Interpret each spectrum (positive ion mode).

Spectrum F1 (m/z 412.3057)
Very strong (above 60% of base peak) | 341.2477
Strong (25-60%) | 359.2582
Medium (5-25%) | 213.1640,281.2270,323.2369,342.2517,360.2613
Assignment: [M+NH4]+ of C23H38O5; best candidate, uncertain: Norcholic acid, CC(CC(=O)O)C1CCC2C3C(O)CC4CC(O)CCC4(C)C3CC(O)C12C. Class: Steroids and steroid derivatives. (p = 0.53). RT = 4.6 min.
Fragment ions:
213.1640: C16H21+
281.2270: C21H29+
323.2369: C23H31O+ (H11NO4 lost)
341.2477: C23H33O2+ (H9NO3 lost)
359.2582: C23H35O3+ (2 H2O + NH3 lost)
Candidates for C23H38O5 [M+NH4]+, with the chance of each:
Norcholic acid, CC(CC(=O)O)C1CCC2C3C(O)CC4CC(O)CCC4(C)C3CC(O)C12C, p=0.53
CC(CCC(=O)O)C1CCC2C1C(O)CC1C2C(O)CC2CC(O)CCC21C, p=0.08
CC(CCC(=O)O)C1CCC2C3C(O)CC4CC(O)CCC4C3CC(O)C12C, p=0.05
Noravicholic acid, CC(CC(=O)O)C1C(O)CC2C3C(O)CC4CC(O)CCC4(C)C3CCC21C, p=0.04
CC(CCC(=O)O)C1C(O)CC2C1CCC1C2C(O)CC2CC(O)CCC21C, p=0.04
other, p=0.26

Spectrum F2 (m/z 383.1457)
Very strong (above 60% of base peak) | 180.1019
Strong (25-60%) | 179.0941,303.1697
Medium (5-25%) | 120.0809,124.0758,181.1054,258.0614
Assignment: Small ions: 124.0758 C7H10NO+, 120.0809 C8H10N+. Candidate ion formulas, none certain: C18H27N2O3S2+ (91% of fragment height); C17H23N2O8+ (87% of fragment height). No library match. RT = 4.6 min

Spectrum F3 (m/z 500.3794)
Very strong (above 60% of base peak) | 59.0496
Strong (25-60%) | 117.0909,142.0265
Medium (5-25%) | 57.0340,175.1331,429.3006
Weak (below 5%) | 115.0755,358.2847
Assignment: [M+NH4]+ of C24H50O9; best candidate, uncertain: PPG (8), CC(O)COC(C)COC(C)COC(C)COC(C)COC(C)COC(C)COC(C)CO. Class: Organooxygen compounds. (p = 0.69). RT = 4.6 min.
Fragment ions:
57.0340: C3H5O+
59.0496: C3H7O+
115.0755: C6H11O2+
117.0909: C6H13O2+
142.0265: C6H6O4+•
175.1331: C9H19O3+
Candidates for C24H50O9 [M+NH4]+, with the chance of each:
PPG (8), CC(O)COC(C)COC(C)COC(C)COC(C)COC(C)COC(C)COC(C)CO, p=0.69
CC(O)COC(C)COC(C)COC(C)COCC(C)OCC(C)OCC(C)OCC(C)O, p=0.06
other, p=0.25

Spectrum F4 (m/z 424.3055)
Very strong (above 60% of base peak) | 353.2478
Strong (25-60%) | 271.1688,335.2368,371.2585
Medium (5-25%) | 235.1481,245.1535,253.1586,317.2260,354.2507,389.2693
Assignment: [M+NH4]+ of C24H38O5; best candidate, uncertain: 7-Ketodeoxycholic acid, CC(CCC(=O)O)C1CCC2C3C(=O)CC4CC(O)CCC4(C)C3CC(O)C12C. Class: Steroids and steroid derivatives. (p = 0.67). RT = 4.6 min.
Fragment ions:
335.2368: C24H31O+ (H11NO4 lost)
353.2478: C24H33O2+ (H9NO3 lost)
371.2585: C24H35O3+ (2 H2O + NH3 lost)
389.2693: C24H37O4+ (H2O + NH3 lost)
Candidates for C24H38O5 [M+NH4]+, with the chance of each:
7-Ketodeoxycholic acid, CC(CCC(=O)O)C1CCC2C3C(=O)CC4CC(O)CCC4(C)C3CC(O)C12C, p=0.67
other, p=0.33

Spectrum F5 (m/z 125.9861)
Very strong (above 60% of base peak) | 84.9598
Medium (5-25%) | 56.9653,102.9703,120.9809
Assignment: Reads as calcium adduct ion (CaC3H4NO2+). (p = 0.65). RT = 4.6 min

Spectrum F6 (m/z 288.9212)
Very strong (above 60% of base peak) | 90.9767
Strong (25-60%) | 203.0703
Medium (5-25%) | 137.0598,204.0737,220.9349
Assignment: Reads as inorganic or metal-containing ion. (p = 0.80). RT = 4.6 min

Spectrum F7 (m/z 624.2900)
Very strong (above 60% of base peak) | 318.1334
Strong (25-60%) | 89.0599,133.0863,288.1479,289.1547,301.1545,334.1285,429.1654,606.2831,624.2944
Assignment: Small ions: 133.0863 C6H13O3+, 89.0599 C4H9O2+. Commonly read as 133.0863 (polyethylene glycol unit), 89.0599 (polyethylene glycol unit), though other structures fit. Candidate ion formulas, none certain: C33H42N3O9+ (92% of fragment height). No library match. RT = 4.7 min

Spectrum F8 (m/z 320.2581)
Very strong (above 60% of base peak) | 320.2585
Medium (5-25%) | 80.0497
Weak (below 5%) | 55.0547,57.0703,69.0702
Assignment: [M]+ of C20H34NO2; a weak lead is 15-pyridin-1-ium-1-ylpentadecanoic acid, O=C(O)CCCCCCCCCCCCCC[n+]1ccccc1 or something close to it. (p = 0.66). RT = 4.7 min.
Fragment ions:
55.0547: C4H7+
57.0703: C4H9+
69.0702: C5H9+
80.0497: C5H6N+
320.2585: precursor
Candidates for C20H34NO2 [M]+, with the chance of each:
15-pyridin-1-ium-1-ylpentadecanoic acid, O=C(O)CCCCCCCCCCCCCC[n+]1ccccc1, p=0.66
other, p=0.34

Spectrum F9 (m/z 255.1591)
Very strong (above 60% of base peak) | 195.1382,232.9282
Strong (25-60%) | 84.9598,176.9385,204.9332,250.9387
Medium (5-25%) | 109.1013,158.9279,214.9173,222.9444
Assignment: Composition C14H23O4+; not identified further. A better scan would help confirm this. Much of the strong signal is not assigned to this ion. RT = 4.7 min

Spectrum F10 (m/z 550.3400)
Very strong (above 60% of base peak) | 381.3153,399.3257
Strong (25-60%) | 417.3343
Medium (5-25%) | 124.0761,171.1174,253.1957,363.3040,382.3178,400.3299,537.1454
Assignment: Composition C27H52NO8S+; not identified further. A better scan would help confirm this. RT = 4.7 min

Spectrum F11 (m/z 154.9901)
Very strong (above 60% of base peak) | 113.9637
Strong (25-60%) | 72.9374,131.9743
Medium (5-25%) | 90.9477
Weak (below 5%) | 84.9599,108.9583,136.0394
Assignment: Reads as inorganic or metal-containing ion. (p = 0.80). RT = 4.7 min

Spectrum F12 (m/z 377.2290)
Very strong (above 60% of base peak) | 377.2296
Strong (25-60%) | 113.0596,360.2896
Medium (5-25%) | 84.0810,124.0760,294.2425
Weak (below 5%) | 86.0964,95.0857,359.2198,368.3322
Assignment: Losses from the precursor: H2O to 359.2198. Small ions: 124.0760 C7H10NO+, 113.0596 C6H9O2+, 95.0857 C7H11+, 86.0964 C5H12N+, 84.0810 C5H10N+. Commonly read as 84.0810 (lysine or pipecolate immonium), though other structures fit. No formula scored well. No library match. RT = 4.7 min

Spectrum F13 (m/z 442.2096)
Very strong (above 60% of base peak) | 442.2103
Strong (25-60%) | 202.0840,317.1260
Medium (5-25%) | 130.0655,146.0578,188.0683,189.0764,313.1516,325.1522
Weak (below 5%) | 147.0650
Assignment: C25H29N3NaO3+; most likely C25H29N3O3 as [M+Na]+. No structure assigned. (p = 0.78). RT = 4.8 min.
Fragment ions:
130.0655: C9H8N+
146.0578: C7H9NNaO+
188.0683: C9H11NNaO2+
189.0764: C9H12NNaO2+•
202.0840: C10H13NNaO2+
313.1516: C16H22N2NaO3+
317.1260: C18H18N2NaO2+
325.1522: C17H22N2NaO3+
442.2103: precursor

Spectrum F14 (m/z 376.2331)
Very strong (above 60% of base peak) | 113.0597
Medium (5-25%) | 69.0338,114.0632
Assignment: Tentative composition C18H34NO7+. A better scan would help confirm this. (p = 0.77). RT = 4.8 min.
Fragment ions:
69.0338: C4H5O+
113.0597: C6H9O2+

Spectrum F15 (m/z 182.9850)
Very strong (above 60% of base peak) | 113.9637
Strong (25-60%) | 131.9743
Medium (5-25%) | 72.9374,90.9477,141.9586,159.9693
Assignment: Reads as inorganic or metal-containing ion. (p = 0.80). RT = 4.8 min

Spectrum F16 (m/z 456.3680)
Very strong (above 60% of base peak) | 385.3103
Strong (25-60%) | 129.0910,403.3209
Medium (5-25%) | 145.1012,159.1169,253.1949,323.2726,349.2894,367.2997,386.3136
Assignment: [M+NH4]+ of C26H46O5; a weak lead is CC(O)C(O)CCC(C)C1CCC2C3C(O)CC4CC(O)CCC4(C)C3CC(O)C12C or something close to it. Class: Steroids and steroid derivatives. (p = 0.52). RT = 4.8 min.
Fragment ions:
129.0910: C7H13O2+
145.1012: C11H13+
159.1169: C12H15+
323.2726: C24H35+
367.2997: C26H39O+ (H11NO4 lost)
385.3103: C26H41O2+ (H9NO3 lost)
403.3209: C26H43O3+ (2 H2O + NH3 lost)
Candidates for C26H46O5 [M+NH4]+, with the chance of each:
CC(O)C(O)CCC(C)C1CCC2C3C(O)CC4CC(O)CCC4(C)C3CC(O)C12C, p=0.22
CC(CCC(O)CCO)C1CCC2C3C(O)CC4CC(O)CCC4(C)C3CC(O)C12C, p=0.13
other, p=0.65

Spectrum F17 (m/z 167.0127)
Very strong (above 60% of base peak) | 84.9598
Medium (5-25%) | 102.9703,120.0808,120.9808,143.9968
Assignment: Reads as inorganic or metal-containing ion. (p = 0.80). RT = 4.9 min

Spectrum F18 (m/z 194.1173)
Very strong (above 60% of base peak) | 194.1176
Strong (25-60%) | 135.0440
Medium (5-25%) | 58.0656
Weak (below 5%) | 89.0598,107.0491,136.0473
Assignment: [M]+ of C11H16NO2; best candidate, uncertain: (4-carboxyphenyl)methyl-trimethylazanium, C[N+](C)(C)Cc1ccc(C(=O)O)cc1. (p = 0.58). RT = 4.9 min.
Fragment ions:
58.0656: C3H8N+
107.0491: C7H7O+ (C4H9NO lost)
135.0440: C8H7O2+ (C3H9N lost)
194.1176: precursor
Candidates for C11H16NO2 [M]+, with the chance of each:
(4-carboxyphenyl)methyl-trimethylazanium, C[N+](C)(C)Cc1ccc(C(=O)O)cc1, p=0.58
(3-carboxyphenyl)methyl-trimethylazanium, C[N+](C)(C)Cc1cccc(C(=O)O)c1, p=0.06
other, p=0.36

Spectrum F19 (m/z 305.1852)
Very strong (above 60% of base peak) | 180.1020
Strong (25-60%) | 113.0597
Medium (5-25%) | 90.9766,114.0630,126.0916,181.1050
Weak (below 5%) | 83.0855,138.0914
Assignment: Candidate ion formulas, none certain: C17H25N2O3+ (74% of fragment height). Top candidate: [M+H]+ of C17H24N2O3. If C17H25N2O3+: peaks explained: 180.1020 C10H14NO2+, 138.0914 C8H12NO+, 126.0916 C7H12NO+, 113.0597 C6H9O2+, 83.0855 C6H11+. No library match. RT = 4.9 min

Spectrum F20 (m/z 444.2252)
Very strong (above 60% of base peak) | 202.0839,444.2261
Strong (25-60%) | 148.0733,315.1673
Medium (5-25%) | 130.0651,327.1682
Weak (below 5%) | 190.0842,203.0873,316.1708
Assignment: Tentative composition C25H31N3NaO3+. Class: Indoles and derivatives. (p = 0.89). RT = 4.9 min.
Fragment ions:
130.0651: C9H8N+
148.0733: C7H11NNaO+
190.0842: C9H13NNaO2+
202.0839: C10H13NNaO2+
315.1673: C16H24N2NaO3+
327.1682: C17H24N2NaO3+
444.2261: precursor

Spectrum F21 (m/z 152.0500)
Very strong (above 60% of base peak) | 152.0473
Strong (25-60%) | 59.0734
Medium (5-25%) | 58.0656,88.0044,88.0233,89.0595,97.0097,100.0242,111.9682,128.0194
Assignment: Small ions: 89.0595 C4H9O2+, 58.0656 C3H8N+. Commonly read as 89.0595 (polyethylene glycol unit), though other structures fit. No formula scored well. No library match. RT = 4.9 min

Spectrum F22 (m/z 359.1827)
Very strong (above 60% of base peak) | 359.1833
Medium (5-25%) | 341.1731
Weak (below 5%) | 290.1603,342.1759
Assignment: Tentative composition C19H28NaO5+. (p = 0.59). RT = 4.9 min.
Fragment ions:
341.1731: C19H26NaO4+ (H2O lost)
359.1833: precursor

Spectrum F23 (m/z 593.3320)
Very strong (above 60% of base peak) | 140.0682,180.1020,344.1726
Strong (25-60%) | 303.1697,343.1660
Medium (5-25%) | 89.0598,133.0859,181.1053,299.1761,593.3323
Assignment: [M+H]+ of C33H44N4O6; best candidate, uncertain: Urobilinogen, CCC1=C(C)C(Cc2[nH]c(Cc3[nH]c(CC4NC(=O)C(C)=C4CC)c(C)c3CCC(=O)O)c(CCC(=O)O)c2C)NC1=O. Class: Tetrapyrroles and derivatives. (p = 0.56). RT = 4.9 min.
Fragment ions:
180.1020: C10H14NO2+
299.1761: C18H23N2O2+
303.1697: C17H23N2O3+
343.1660: C19H23N2O4+
344.1726: C19H24N2O4+•
593.3323: precursor
Candidates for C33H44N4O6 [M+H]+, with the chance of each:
Urobilinogen, CCC1=C(C)C(Cc2[nH]c(Cc3[nH]c(CC4NC(=O)C(C)=C4CC)c(C)c3CCC(=O)O)c(CCC(=O)O)c2C)NC1=O, p=0.56
CCC=C(C)C(Cc1[nH]c(C=C2N=C(CC3NC(=O)C(C)=C3CC)C(C)=C2CCC(=O)O)c(CCC(=O)O)c1C)NC=O, p=0.05
other, p=0.39

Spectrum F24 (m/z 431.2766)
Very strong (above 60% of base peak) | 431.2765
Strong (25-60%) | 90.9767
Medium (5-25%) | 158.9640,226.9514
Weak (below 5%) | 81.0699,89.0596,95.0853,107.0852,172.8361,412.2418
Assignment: Composition C24H40NaO5+; not identified further. Another ion of the same compound would help confirm this. RT = 5.0 min

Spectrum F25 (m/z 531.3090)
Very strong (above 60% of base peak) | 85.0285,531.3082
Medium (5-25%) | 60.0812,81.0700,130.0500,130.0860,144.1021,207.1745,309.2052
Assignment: Tentative composition C26H47N2O7S+. Another ion of the same compound would help confirm this. (p = 0.74). RT = 5.0 min.
Fragment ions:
60.0812: C3H10N+
81.0700: C6H9+
85.0285: C4H5O2+
130.0500: C5H8NO3+
130.0860: C6H12NO2+
144.1021: C7H14NO2+
207.1745: C14H23O+
309.2052: C18H29O4+
531.3082: precursor

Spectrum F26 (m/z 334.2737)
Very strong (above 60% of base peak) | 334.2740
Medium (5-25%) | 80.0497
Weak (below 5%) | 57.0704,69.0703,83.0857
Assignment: Likely 16-pyridin-1-ium-1-ylhexadecanoic acid, O=C(O)CCCCCCCCCCCCCCC[n+]1ccccc1 or a close isomer (C21H36NO2, [M]+). (p = 0.73). RT = 5.0 min.
Fragment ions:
57.0704: C4H9+
69.0703: C5H9+
80.0497: C5H6N+
83.0857: C6H11+
334.2740: precursor
Candidates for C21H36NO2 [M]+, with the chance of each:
16-pyridin-1-ium-1-ylhexadecanoic acid, O=C(O)CCCCCCCCCCCCCCC[n+]1ccccc1, p=0.73
other, p=0.27

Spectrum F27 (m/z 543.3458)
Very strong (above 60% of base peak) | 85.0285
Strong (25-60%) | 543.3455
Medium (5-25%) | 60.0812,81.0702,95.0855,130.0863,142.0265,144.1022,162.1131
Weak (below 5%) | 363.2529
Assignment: Candidate ion formulas, none certain: C28H51N2O6S+ (92% of fragment height). If C28H51N2O6S+: peaks explained: 363.2529 C22H35O4+, 162.1131 C7H16NO3+, 144.1022 C7H14NO2+, 130.0863 C6H12NO2+, 95.0855 C7H11+, 85.0285 C4H5O2+, 81.0702 C6H9+, 60.0812 C3H10N+. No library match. RT = 5.0 min

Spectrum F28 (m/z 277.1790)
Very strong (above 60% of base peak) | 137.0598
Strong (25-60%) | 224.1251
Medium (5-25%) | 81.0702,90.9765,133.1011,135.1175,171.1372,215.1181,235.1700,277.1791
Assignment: Tentative composition C17H25O3+. (p = 0.89). RT = 5.0 min.
Fragment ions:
81.0702: C6H9+
133.1011: C10H13+
135.1175: C10H15+
137.0598: C8H9O2+
171.1372: C10H19O2+
235.1700: C15H23O2+ (C2H2O lost)
277.1791: precursor
Candidates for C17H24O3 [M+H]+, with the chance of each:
shogaol, CCCCCC=CC(=O)CCc1ccc(O)c(OC)c1, p=0.09
COc1cccc2c1CC(O)C(C)(CCC=C(C)C)O2, p=0.04
1-(3-hydroxy-4-methoxyphenyl)dec-3-en-5-one, CCCCCC(=O)C=CCCc1ccc(OC)c(O)c1, p=0.03
other, p=0.84

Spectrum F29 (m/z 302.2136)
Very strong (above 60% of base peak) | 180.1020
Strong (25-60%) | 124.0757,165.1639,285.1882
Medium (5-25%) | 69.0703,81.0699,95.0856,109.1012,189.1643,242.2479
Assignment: Losses from the precursor: NH3 to 285.1882. Small ions: 165.1639 C12H21+, 109.1012 C8H13+, 95.0856 C7H11+, 81.0699 C6H9+, 69.0703 C5H9+. No formula scored well. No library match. RT = 5.0 min

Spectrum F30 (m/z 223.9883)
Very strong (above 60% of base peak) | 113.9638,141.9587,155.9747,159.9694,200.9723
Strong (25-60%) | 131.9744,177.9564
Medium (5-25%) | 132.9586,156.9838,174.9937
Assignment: Reads as inorganic or metal-containing ion. (p = 0.80). RT = 5.0 min

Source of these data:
Sample origin: Homo sapiens
Mass spectrometer: Q Exactive
Preparation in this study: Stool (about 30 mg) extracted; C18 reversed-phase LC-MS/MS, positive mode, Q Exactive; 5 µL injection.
Material: feces
Method: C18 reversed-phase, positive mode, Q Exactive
Clinical group: inflammatory bowel disease
Study: SEED - Hyperbaric
Keywords: stool
